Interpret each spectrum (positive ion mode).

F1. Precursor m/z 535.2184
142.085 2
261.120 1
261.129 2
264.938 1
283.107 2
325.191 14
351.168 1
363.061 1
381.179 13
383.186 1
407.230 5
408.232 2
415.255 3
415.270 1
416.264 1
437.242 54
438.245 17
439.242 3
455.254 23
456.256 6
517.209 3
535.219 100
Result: [M+Na]+ of C21H41N2O8PS, probably decanoyl-4'-phosphopantetheine, CCCCCCCCCC(=O)SCCNC(=O)CCNC(=O)C(O)C(C)(C)COP(=O)(O)O. RT = 589 s CE 15.
Possible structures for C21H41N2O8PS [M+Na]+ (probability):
decanoyl-4'-phosphopantetheine, CCCCCCCCCC(=O)SCCNC(=O)CCNC(=O)C(O)C(C)(C)COP(=O)(O)O: 73%
none of these: 27%
Peak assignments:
437.242: C21H38N2NaO4S+ (H3PO4 lost)
455.254: C21H40N2NaO5S+ (HPO3 lost)
517.209: C21H39N2NaO7PS+ (H2O lost)
535.219: C21H41N2NaO8PS+ (precursor)

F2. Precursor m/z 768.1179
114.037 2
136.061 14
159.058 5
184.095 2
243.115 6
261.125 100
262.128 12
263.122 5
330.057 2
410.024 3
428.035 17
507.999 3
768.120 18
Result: Ion C21H37N7O16P3S+, likely [M+H]+ of C21H36N7O16P3S; structure open. RT = 532 s CE 15.
Possible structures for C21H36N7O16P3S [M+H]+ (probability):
Coenzyme a, CC(C)(COP(=O)(O)OP(=O)(O)OCC1OC(n2cnc3c(N)ncnc32)C(O)C1OP(=O)(O)O)C(O)C(=O)NCCC(=O)NCCS: 30%
none of these: 70%
Peak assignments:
159.058: C6H11N2OS+
768.120: C21H37N7O16P3S+ (precursor)

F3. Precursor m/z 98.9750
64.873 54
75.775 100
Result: Reads as inorganic or metal-containing ion. A better scan would help confirm this. RT = 494 s CE 15.

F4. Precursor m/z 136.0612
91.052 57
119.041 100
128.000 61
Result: Tentative composition C5H6N5+. Much of the strong signal is not assigned to this ion. RT = 62 s CE 15.

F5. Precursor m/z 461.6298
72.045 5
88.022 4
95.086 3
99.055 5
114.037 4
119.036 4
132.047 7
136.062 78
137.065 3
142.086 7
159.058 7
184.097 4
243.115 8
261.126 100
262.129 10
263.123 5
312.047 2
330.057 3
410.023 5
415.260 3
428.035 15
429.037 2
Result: Reads as multiply charged ion. Another ion of the same compound would help confirm this. RT = 532 s CE 15.

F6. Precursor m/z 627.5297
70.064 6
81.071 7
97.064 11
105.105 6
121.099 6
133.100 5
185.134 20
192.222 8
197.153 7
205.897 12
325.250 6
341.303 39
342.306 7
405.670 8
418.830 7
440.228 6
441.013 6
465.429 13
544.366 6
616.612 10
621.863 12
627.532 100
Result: Formula: undetermined. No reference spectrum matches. RT = 588 s CE 15.

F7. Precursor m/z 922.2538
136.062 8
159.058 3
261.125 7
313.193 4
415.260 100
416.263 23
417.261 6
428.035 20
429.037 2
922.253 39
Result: [M+H]+ of C31H54N7O17P3S; best candidate, uncertain: decanoyl-CoA, CCCCCCCCCC(=O)SCCNC(=O)CCNC(=O)C(O)C(C)(C)COP(=O)(O)OP(=O)(O)OCC1OC(n2cnc3c(N)ncnc32)C(O)C1OP(=O)(O)O. Likely class: Fatty Acyls. RT = 533 s CE 15.
Possible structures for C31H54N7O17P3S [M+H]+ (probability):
decanoyl-CoA, CCCCCCCCCC(=O)SCCNC(=O)CCNC(=O)C(O)C(C)(C)COP(=O)(O)OP(=O)(O)OCC1OC(n2cnc3c(N)ncnc32)C(O)C1OP(=O)(O)O: 54%
CCC(C)CCCCCC(=O)SCCNC(=O)CCNC(=O)C(O)C(C)(C)COP(=O)(O)OP(=O)(O)OCC1OC(n2cnc3c(N)ncnc32)C(O)C1OP(=O)(O)O: 6%
CC(C)CCCCCCC(=O)SCCNC(=O)CCNC(=O)C(O)C(C)(C)COP(=O)(O)OP(=O)(O)OCC1OC(n2cnc3c(N)ncnc32)C(O)C1OP(=O)(O)O: 6%
CCCCCC(C)CCC(=O)SCCNC(=O)CCNC(=O)C(O)C(C)(C)COP(=O)(O)OP(=O)(O)OCC1OC(n2cnc3c(N)ncnc32)C(O)C1OP(=O)(O)O: 6%
CCCC(C)CCCCC(=O)SCCNC(=O)CCNC(=O)C(O)C(C)(C)COP(=O)(O)OP(=O)(O)OCC1OC(n2cnc3c(N)ncnc32)C(O)C1OP(=O)(O)O: 5%
none of these: 23%

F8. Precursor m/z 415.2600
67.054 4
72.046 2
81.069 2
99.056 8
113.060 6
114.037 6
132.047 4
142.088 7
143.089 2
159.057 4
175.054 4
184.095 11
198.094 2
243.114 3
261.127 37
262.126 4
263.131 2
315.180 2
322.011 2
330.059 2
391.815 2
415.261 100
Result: Formula: undetermined. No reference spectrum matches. RT = 589 s CE 15.

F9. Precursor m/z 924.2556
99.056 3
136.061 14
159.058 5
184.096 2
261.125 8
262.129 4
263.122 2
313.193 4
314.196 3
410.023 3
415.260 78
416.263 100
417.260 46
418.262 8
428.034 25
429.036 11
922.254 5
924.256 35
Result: Tentative composition C31H55N7O17P3S+. What was isolated is the M+2 isotope of that ion. RT = 533 s CE 15.

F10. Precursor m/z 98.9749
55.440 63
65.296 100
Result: Reads as inorganic or metal-containing ion. A better scan would help confirm this. RT = 497 s CE 15.

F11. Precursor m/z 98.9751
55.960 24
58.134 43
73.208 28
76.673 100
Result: Reads as inorganic or metal-containing ion. A better scan would help confirm this. RT = 286 s CE 15.

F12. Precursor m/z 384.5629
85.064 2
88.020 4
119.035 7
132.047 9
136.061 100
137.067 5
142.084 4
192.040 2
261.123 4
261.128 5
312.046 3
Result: Reads as multiply charged ion. Another ion of the same compound would help confirm this. RT = 533 s CE 15.

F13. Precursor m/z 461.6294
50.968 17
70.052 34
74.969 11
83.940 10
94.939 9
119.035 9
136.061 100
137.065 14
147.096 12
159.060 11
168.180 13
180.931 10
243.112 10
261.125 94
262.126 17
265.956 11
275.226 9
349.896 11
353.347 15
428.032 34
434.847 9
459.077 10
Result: Formula: undetermined. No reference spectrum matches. RT = 564 s CE 15.

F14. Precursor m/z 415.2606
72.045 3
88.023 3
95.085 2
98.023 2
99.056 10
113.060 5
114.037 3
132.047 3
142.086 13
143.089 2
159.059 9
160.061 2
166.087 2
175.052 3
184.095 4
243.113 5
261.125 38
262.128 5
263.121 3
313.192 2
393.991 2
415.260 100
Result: Formula candidates: C21H39N2O4S+ 0.60. The first would be C21H38N2O4S as [M+H]+. Assuming C21H39N2O4S+: fragment formulas: 313.192 C16H29N2O2S+, 261.125 C11H21N2O3S+, 243.113 C11H19N2O2S+, 184.095 C9H14NO3+, 159.059 C6H11N2OS+, 142.086 C7H12NO2+, 132.047 C5H10NOS+, 114.037 C5H8NS+, 113.060 C6H9O2+, 99.056 C4H7N2O+, 98.023 C4H4NO2+, 95.085 C7H11+, 88.023 C3H6NS+, 72.045 C3H6NO+. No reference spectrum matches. RT = 534 s CE 15.

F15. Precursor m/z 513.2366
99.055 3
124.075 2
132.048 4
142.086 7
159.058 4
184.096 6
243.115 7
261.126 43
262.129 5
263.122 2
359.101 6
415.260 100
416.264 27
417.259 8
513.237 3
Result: [M+H]+ of C21H41N2O8PS, probably decanoyl-4'-phosphopantetheine, CCCCCCCCCC(=O)SCCNC(=O)CCNC(=O)C(O)C(C)(C)COP(=O)(O)O. RT = 589 s CE 15.
Possible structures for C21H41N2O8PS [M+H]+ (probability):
decanoyl-4'-phosphopantetheine, CCCCCCCCCC(=O)SCCNC(=O)CCNC(=O)C(O)C(C)(C)COP(=O)(O)O: 75%
none of these: 25%
Peak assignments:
142.086: C7H12NO2+
159.058: C6H11N2OS+
184.096: C9H14NO3+
359.101: C11H24N2O7PS+ (piece *SCCNC(=O)CCNC(=O)C(O)C(C)(C)COP(=O)(O)O)
415.260: C21H39N2O4S+ (piece *CC(C)(C)C(O)C(=O)NCCC(=O)NCCSC(=O)CCCCCCCCC)
513.237: C21H42N2O8PS+ (precursor)

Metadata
Acquired on: Waters SYNAPT G2-S
